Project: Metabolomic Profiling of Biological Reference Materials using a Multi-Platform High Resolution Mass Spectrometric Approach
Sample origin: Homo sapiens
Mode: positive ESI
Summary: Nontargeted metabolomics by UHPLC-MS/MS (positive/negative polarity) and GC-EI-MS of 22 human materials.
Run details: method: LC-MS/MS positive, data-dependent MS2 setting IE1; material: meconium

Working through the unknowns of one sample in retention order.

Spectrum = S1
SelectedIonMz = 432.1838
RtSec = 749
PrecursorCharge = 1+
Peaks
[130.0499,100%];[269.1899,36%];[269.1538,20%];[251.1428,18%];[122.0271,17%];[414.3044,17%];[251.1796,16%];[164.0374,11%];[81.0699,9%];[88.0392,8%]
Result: Formula candidates: C23H30NO5S+, score 0.63. The first would be C23H29NO5S as [M+H]+. Under C23H30NO5S+: assigned ions: 269.1899 C19H25O+, 269.1538 C18H21O2+, 251.1796 C19H23+, 251.1428 C18H19O+, 164.0374 C5H10NO3S+, 130.0499 C5H8NO3+, 122.0271 C3H8NO2S+, 88.0392 C3H6NO2+, 81.0699 C6H9+.

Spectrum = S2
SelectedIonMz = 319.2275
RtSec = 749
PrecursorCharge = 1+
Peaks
[301.2164,100%] [C20H29O2+ (loss of H2O)];[301.1797,56%];[149.1327,54%] [C11H17+];[109.1013,53%] [C8H13+];[121.1012,52%] [C9H13+];[95.0854,40%] [C7H11+];[107.0858,37%] [C8H11+];[135.1172,35%] [C10H15+];[95.0491,34%] [C6H7O+];[173.1327,31%] [C13H17+]
Result: Likely Steviol, C=C1CC23CCC4C(C)(C(=O)O)CCCC4(C)C2CCC1(O)C3 (C20H30O3, [M+H]+). Confidence 0.78.
Chance of each structure for C20H30O3 [M+H]+: 0.78 Steviol, C=C1CC23CCC4C(C)(C(=O)O)CCCC4(C)C2CCC1(O)C3; 0.22 not listed

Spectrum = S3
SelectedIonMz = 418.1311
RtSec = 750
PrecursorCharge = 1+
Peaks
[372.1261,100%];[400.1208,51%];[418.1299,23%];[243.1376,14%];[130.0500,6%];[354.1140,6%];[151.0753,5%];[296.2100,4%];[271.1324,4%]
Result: Formula candidates: C21H24NO6S+, score 0.82. The first would be C21H23NO6S as [M+H]+. Under C21H24NO6S+: assigned ions: 400.1208 C21H22NO5S+, 372.1261 C20H22NO4S+, 271.1324 C17H19O3+, 243.1376 C16H19O2+, 151.0753 C9H11O2+, 130.0500 C5H8NO3+. Precursor loses H2O to 400.1208, CH2O2 to 372.1261.
